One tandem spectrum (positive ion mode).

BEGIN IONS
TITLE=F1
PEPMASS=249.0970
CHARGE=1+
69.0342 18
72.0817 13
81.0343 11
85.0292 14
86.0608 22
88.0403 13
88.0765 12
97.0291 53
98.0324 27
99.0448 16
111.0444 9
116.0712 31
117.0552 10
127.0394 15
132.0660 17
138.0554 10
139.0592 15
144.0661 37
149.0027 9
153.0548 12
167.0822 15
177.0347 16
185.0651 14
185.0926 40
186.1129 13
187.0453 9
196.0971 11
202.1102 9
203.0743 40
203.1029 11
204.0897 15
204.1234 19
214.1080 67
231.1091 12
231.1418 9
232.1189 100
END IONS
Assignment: Best ion formula, uncertain: C10H17O7+. Possibly formed in the source. Some main peaks are unassigned, so the spectrum may be mixed. It comes off at 2.0 min.

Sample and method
Source given for the study: cereal vinegar sediment (food)
Instrument: Q Exactive HF-X
Extract: 80% methanol
Method: positive mode, HSS T3, Q Exactive HF-X
Material: cereal vinegar sediment
Data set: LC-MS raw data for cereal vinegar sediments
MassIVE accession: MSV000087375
